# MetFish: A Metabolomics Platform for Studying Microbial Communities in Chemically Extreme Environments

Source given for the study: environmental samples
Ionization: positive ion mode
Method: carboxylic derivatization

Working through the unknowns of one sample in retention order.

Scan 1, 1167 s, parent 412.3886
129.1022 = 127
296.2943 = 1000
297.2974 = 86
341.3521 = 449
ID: Ion formula probably C24H50N3O2+.

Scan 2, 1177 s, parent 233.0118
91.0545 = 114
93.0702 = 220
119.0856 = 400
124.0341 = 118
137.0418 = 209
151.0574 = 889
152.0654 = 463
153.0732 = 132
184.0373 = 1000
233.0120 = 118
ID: By mass alone: 93.0702 C7H9+, 91.0545 C7H7+. No confident formula. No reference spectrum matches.

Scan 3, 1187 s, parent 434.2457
71.0861 = 222 = C5H11+
86.0969 = 439 = C5H12N+
168.0806 = 194
169.0883 = 350 = C12H11N+•
170.0961 = 461 = C12H12N+
171.1040 = 148 = C12H13N+•
172.0754 = 149 = C11H10NO+
174.0912 = 177 = C11H12NO+
201.0782 = 120 = C12H11NO2+•
336.1734 = 1000
ID: C23H36N3O3S+; most likely C23H35N3O3S as [M+H]+. No structure assigned. Class: Naphthalenes. Estimated probability 0.94.
Chance of each structure for C23H35N3O3S [M+H]+: 0.21 CC(C)C(C)C(=O)NCCCCCNS(=O)(=O)c1cccc2c(N(C)C)cccc12 (in silico) | 0.79 none of these

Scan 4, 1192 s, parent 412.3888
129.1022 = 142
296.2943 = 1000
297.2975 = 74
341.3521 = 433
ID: Ion formula probably C24H50N3O2+.

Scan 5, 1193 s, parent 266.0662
81.0703 = 79 = C6H9+
167.9934 = 1000 = C7H6NS2+ (C6H10O lost)
168.9965 = 47
248.0558 = 129 = C13H14NS2+ (H2O lost)
266.0664 = 222 = C13H16NOS2+ (precursor)
ID: Tentatively 2-(1,3-benzothiazol-2-ylsulfanyl)cyclohexan-1-ol, OC1CCCCC1Sc1nc2ccccc2s1 or a related isomer (C13H15NOS2, [M+H]+). Estimated probability 0.52.
Chance of each structure for C13H15NOS2 [M+H]+: 0.40 2-(1,3-benzothiazol-2-ylsulfanyl)cyclohexan-1-ol, OC1CCCCC1Sc1nc2ccccc2s1 | 0.60 none of these

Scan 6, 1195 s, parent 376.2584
168.0806 = 89 = C12H10N+
169.0883 = 229 = C12H11N+•
171.1040 = 133 = C12H13N+•
172.0754 = 75 = C11H10NO+
186.0911 = 144 = C12H12NO+
201.0782 = 70 = C12H11NO2+•
292.2014 = 59
293.1851 = 96
302.1858 = 158
376.2589 = 1000 = C21H34N3O3+ (precursor)
ID: Ion formula probably C21H34N3O3+. Estimated probability 0.55.
Chance of each structure for C21H33N3O3 [M+H]+: 0.22 CC(C)(C)C(=O)Nc1cc(NC(=O)C(C)(C)C)cc(NC(=O)C(C)(C)C)c1 | 0.78 none of these

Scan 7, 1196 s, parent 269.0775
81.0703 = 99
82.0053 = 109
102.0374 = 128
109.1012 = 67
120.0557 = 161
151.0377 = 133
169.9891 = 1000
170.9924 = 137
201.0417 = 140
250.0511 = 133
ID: By mass alone: 120.0557 C6H6N3+, 109.1012 C8H13+, 81.0703 C6H9+. No confident formula. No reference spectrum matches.

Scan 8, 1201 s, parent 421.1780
71.0861 = 691 = C5H11+
84.0812 = 458 = C5H10N+
86.0969 = 234 = C5H12N+
136.0504 = 85
220.9900 = 235
242.1167 = 97
250.0167 = 147 = C11H8NO4S+
306.0786 = 229
323.1054 = 1000
376.2589 = 360
ID: C21H29N2O5S+; most likely C21H28N2O5S as [M+H]+. No structure assigned. Estimated probability 0.81.
